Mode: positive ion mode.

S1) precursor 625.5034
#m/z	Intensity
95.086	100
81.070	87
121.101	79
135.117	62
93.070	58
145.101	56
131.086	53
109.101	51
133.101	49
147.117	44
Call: Ion formula probably C37H69O7+. Confidence 0.66. RT = 9.6 min.
Peak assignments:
- 147.117 C11H15+
- 135.117 C10H15+
- 131.086 C10H11+
- 109.101 C8H13+
- 95.086 C7H11+
- 93.070 C7H9+
- 81.070 C6H9+

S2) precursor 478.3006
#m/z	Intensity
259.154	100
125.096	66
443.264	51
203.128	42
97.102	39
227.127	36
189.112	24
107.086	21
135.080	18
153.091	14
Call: Ion formula probably C23H44NO9+. RT = 9.9 min.
Peak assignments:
- 443.264 C23H39O8+ (loss of H2O + NH3)
- 259.154 C13H23O5+
- 227.127 C12H19O4+
- 203.128 C10H19O4+
- 189.112 C9H17O4+
- 153.091 C9H13O2+
- 125.096 C8H13O+
- 107.086 C8H11+
- 97.102 C7H13+

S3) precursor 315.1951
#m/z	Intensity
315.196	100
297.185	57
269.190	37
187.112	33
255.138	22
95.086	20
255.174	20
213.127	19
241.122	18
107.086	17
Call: Tentatively CC(C)c1ccc2c(c1)C(=O)CC1C(C)(C(=O)O)CCCC21C or a related isomer (C20H26O3, [M+H]+). Class: Prenol lipids. Confidence 0.53. RT = 10.1 min.
Candidates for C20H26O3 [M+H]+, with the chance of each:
- CC(C)c1ccc2c(c1)C(=O)CC1C(C)(C(=O)O)CCCC21C, p=0.14
- not listed, p=0.86
Peak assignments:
- 315.196 C20H27O3+ (precursor)
- 297.185 C20H25O2+ (loss of H2O)
- 269.190 C19H25O+ (loss of CH2O2)
- 255.174 C18H23O+ (loss of C2H4O2)
- 255.138 C17H19O2+ (loss of C3H8O)
- 241.122 C16H17O2+ (loss of C4H10O)
- 213.127 C15H17O+
- 187.112 C13H15O+
- 107.086 C8H11+
- 95.086 C7H11+

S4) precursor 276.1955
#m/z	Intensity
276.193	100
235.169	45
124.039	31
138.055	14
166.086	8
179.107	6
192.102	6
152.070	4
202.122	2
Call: Ranked ion formulas (unconfirmed): C17H26NO2+ (score 0.86, explains 83%). Under C17H26NO2+: peaks explained: 235.169 C15H23O2+, 192.102 C11H14NO2+, 179.107 C11H15O2+, 166.086 C9H12NO2+, 152.070 C8H10NO2+, 138.055 C7H8NO2+, 124.039 C6H6NO2+. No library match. RT = 10.1 min

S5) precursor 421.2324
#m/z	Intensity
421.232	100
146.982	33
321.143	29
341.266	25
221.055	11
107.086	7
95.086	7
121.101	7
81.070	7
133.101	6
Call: Likely Tri(butoxyethyl)phosphate, CCCCOCCOP(=O)(OCCOCCCC)OCCOCCCC (C18H39O7P, [M+Na]+). A better scan would help confirm this. Confidence 0.72. RT = 10.4 min.
Candidates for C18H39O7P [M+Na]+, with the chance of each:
- Tri(butoxyethyl)phosphate, CCCCOCCOP(=O)(OCCOCCCC)OCCOCCCC, p=0.72
- tris(6-hydroxyhexyl) phosphate, O=P(OCCCCCCO)(OCCCCCCO)OCCCCCCO, p=0.07
- tris[2-(2-methylpropoxy)ethyl] phosphate, CC(C)COCCOP(=O)(OCCOCC(C)C)OCCOCC(C)C, p=0.05
- not listed, p=0.16
Peak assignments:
- 421.232 C18H39NaO7P+ (precursor)
- 341.266 C18H38NaO4+ (loss of HPO3)
- 321.143 C12H27NaO6P+
- 221.055 C6H15NaO5P+
- 146.982 C2H5NaO4P+
- 107.086 C8H11+
- 95.086 C7H11+
- 81.070 C6H9+

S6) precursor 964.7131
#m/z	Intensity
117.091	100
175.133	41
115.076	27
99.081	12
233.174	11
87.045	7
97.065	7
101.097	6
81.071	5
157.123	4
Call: Likely CC(O)COC(C)COC(C)COC(C)COC(C)COC(C)COC(C)COC(C)COC(C)COC(C)COC(C)COC(C)COC(C)COC(C)COC(C)COC(C)CO (C48H98O17, [M+NH4]+). Confidence 0.75. RT = 10.6 min.
Candidates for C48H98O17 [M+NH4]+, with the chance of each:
- CC(O)COC(C)COC(C)COC(C)COC(C)COC(C)COC(C)COC(C)COC(C)COC(C)COC(C)COC(C)COC(C)COC(C)COC(C)COC(C)CO, p=0.75
- not listed, p=0.25
Peak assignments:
- 233.174 C12H25O4+
- 175.133 C9H19O3+
- 157.123 C9H17O2+
- 117.091 C6H13O2+
- 115.076 C6H11O2+
- 101.097 C6H13O+
- 99.081 C6H11O+
- 97.065 C6H9O+
- 87.045 C4H7O2+
- 81.071 C6H9+

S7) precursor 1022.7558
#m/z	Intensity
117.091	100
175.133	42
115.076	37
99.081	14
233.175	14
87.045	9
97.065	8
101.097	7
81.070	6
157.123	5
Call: Tentatively CC(O)COC(C)COC(C)COC(C)COC(C)COC(C)COC(C)COC(C)COC(C)COC(C)COC(C)COC(C)COC(C)COC(C)COC(C)COC(C)COC(C)CO (C51H104O18, [M+NH4]+). Confidence 0.61. RT = 10.8 min.
Candidates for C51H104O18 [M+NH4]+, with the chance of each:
- CC(O)COC(C)COC(C)COC(C)COC(C)COC(C)COC(C)COC(C)COC(C)COC(C)COC(C)COC(C)COC(C)COC(C)COC(C)COC(C)COC(C)CO, p=0.61
- not listed, p=0.39
Peak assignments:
- 233.175 C12H25O4+
- 175.133 C9H19O3+
- 157.123 C9H17O2+
- 117.091 C6H13O2+
- 115.076 C6H11O2+
- 101.097 C6H13O+
- 99.081 C6H11O+
- 97.065 C6H9O+
- 87.045 C4H7O2+
- 81.070 C6H9+

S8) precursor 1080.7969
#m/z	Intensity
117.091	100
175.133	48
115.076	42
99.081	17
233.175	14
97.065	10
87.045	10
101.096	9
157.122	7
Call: Tentatively CC(O)COC(C)COC(C)COC(C)COC(C)COC(C)COC(C)COC(C)COC(C)COC(C)COC(C)COC(C)COC(C)COC(C)COC(C)COC(C)COC(C)COC(C)CO (C54H110O19, [M+NH4]+). Class: Organooxygen compounds. Confidence 0.64. RT = 11.0 min.
Candidates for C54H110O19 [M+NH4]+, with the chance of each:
- CC(O)COC(C)COC(C)COC(C)COC(C)COC(C)COC(C)COC(C)COC(C)COC(C)COC(C)COC(C)COC(C)COC(C)COC(C)COC(C)COC(C)COC(C)CO, p=0.64
- not listed, p=0.36
Peak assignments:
- 233.175 C12H25O4+
- 175.133 C9H19O3+
- 157.122 C9H17O2+
- 117.091 C6H13O2+
- 115.076 C6H11O2+
- 101.096 C6H13O+
- 99.081 C6H11O+
- 97.065 C6H9O+
- 87.045 C4H7O2+

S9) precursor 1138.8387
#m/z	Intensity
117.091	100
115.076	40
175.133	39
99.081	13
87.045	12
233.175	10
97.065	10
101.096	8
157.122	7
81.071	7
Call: Tentatively CC(O)COC(C)COC(C)COC(C)COC(C)COC(C)COC(C)COC(C)COC(C)COC(C)COC(C)COC(C)COC(C)COC(C)COC(C)COC(C)COC(C)COC(C)COC(C)CO (C57H116O20, [M+NH4]+). Confidence 0.62. RT = 11.2 min.
Candidates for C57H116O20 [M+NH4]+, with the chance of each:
- CC(O)COC(C)COC(C)COC(C)COC(C)COC(C)COC(C)COC(C)COC(C)COC(C)COC(C)COC(C)COC(C)COC(C)COC(C)COC(C)COC(C)COC(C)COC(C)CO, p=0.62
- not listed, p=0.38
Peak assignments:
- 233.175 C12H25O4+
- 175.133 C9H19O3+
- 157.122 C9H17O2+
- 117.091 C6H13O2+
- 115.076 C6H11O2+
- 101.096 C6H13O+
- 99.081 C6H11O+
- 97.065 C6H9O+
- 87.045 C4H7O2+
- 81.071 C6H9+

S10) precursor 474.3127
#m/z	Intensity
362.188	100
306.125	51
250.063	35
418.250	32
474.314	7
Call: Ion formula probably C28H45NO3P+. Confidence 0.72. RT = 11.3 min.
Candidates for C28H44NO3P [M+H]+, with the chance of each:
- CC(C)(C)c1ccc(OP(N)(=O)Oc2ccc(C(C)(C)C)cc2C(C)(C)C)c(C(C)(C)C)c1 (in silico), p=0.18
- not listed, p=0.82
Peak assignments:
- 474.314 C28H45NO3P+ (precursor)
- 418.250 C24H37NO3P+ (loss of C4H8)
- 362.188 C20H29NO3P+
- 306.125 C16H21NO3P+
- 250.063 C12H13NO3P+

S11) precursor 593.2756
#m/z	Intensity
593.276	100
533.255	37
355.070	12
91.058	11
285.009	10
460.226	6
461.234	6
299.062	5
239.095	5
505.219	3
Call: Ion formula probably C35H37N4O5+. Confidence 0.53. RT = 11.4 min.
Peak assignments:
- 593.276 C35H37N4O5+ (precursor)
- 533.255 C33H33N4O3+ (loss of C2H4O2)
- 461.234 C30H29N4O+
- 239.095 C15H13NO2+•

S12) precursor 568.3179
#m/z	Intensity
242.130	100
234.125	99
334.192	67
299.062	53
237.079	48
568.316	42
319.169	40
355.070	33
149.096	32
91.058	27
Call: Formula: undetermined. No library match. RT = 11.6 min

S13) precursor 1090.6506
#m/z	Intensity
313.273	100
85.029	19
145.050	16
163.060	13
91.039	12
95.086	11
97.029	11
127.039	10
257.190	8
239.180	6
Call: By mass alone: 163.060 C6H11O5+, 145.050 C6H9O4+, 127.039 C6H7O3+, 97.029 C5H5O2+, 95.086 C7H11+, 91.039 C3H7O3+, 85.029 C4H5O2+. Formula: undetermined. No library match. RT = 11.7 min

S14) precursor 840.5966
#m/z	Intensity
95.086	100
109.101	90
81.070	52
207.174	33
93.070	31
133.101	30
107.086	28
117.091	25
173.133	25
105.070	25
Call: By mass alone: 173.133 C13H17+, 117.091 C6H13O2+, 109.101 C8H13+, 107.086 C8H11+, 95.086 C7H11+, 93.070 C7H9+, 81.070 C6H9+. Formula: undetermined. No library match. RT = 11.8 min

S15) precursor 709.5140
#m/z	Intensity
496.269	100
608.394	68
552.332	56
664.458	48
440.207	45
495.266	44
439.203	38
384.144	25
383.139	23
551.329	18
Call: Precursor loses C2H7N to 664.458. Ranked ion formulas (unconfirmed): C43H69N2O6+ (score 0.09, explains 63%). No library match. RT = 12.0 min

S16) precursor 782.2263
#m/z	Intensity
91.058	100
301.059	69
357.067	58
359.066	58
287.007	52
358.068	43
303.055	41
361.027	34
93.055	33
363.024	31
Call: By mass alone: 93.055 C3H9O3+. Formula: undetermined. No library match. RT = 12.4 min

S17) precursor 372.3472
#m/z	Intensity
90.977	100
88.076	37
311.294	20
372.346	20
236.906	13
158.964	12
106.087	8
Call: Ion formula probably C22H46NO3+. The call may need more than this one scan. Much of the strong signal is not assigned to this ion. RT = 13.1 min

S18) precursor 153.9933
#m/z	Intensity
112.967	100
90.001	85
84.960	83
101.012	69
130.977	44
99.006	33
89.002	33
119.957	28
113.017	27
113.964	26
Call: Formula: undetermined. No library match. RT = 13.1 min

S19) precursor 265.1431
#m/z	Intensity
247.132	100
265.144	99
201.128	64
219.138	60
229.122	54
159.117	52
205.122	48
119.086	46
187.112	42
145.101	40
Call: Ion C15H21O4+, likely [M+H]+ of C15H20O4; structure open. Class: Prenol lipids. Confidence 0.87. RT = 13.5 min.
Candidates, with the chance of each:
- CC(C(=O)O)=C1CCC2(C)CCC(=O)C(C)C2C1=O as [M+H]+, p=0.22
- artemisinin, CC1CCC2C(C)C(=O)OC3OC4(C)CCC1C32OO4 as [M+H-H2O]+, p=0.04
- not listed, p=0.74
Peak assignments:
- 265.144 C15H21O4+ (precursor)
- 247.132 C15H19O3+ (loss of H2O)
- 229.122 C15H17O2+ (loss of 2 H2O)
- 219.138 C14H19O2+ (loss of CH2O2)
- 205.122 C13H17O2+ (loss of C2H4O2)
- 201.128 C14H17O+ (loss of CH2O2 + H2O)
- 187.112 C13H15O+ (loss of C2H6O3)
- 119.086 C9H11+

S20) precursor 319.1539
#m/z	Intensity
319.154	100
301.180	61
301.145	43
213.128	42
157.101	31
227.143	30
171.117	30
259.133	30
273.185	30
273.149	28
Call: Ion formula C18H23O5+; adduct and structure open. Confidence 1.00. RT = 13.8 min.
Peak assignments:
- 319.154 C18H23O5+ (precursor)
- 301.145 C18H21O4+ (loss of H2O)
- 273.149 C17H21O3+ (loss of CH2O2)
- 259.133 C16H19O3+ (loss of C2H4O2)
- 227.143 C16H19O+ (loss of C2H4O4)
- 213.128 C15H17O+
- 171.117 C13H15+
- 157.101 C12H13+

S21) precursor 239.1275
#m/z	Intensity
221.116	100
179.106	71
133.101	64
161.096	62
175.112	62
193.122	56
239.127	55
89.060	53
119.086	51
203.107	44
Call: Ion C13H19O4+, likely [M+H]+ of C13H18O4; structure open. Confidence 0.82. RT = 14.0 min.
Peak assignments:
- 239.127 C13H19O4+ (precursor)
- 203.107 C13H15O2+ (loss of 2 H2O)
- 193.122 C12H17O2+ (loss of CH2O2)
- 179.106 C11H15O2+ (loss of C2H4O2)
- 175.112 C12H15O+ (loss of CH2O2 + H2O)
- 119.086 C9H11+
- 89.060 C4H9O2+

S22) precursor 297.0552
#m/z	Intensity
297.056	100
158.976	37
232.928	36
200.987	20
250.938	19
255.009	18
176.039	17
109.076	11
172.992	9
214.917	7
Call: Tentatively imazalil, C=CCOC(Cn1ccnc1)c1ccc(Cl)cc1Cl (C14H14Cl2N2O, [M+H]+). Confidence 0.63. RT = 14.4 min.
Candidates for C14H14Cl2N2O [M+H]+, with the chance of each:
- imazalil, C=CCOC(Cn1ccnc1)c1ccc(Cl)cc1Cl, p=0.63
- not listed, p=0.37
Peak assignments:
- 297.056 C14H15Cl2N2O+ (precursor)
- 255.009 C11H9Cl2N2O+ (loss of C3H6)
- 200.987 C9H7Cl2O+ (loss of C5H8N2)
- 176.039 C11H9Cl+•
- 172.992 C8H7Cl2+
- 158.976 C7H5Cl2+
- 109.076 C6H9N2+

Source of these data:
Source given for the study: environmental samples
Instrument: Q Exactive
Preparation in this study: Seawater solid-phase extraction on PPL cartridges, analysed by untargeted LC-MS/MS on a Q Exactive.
Material: coastal sea water DOM
Extract: PPL solid-phase extraction
Dataset: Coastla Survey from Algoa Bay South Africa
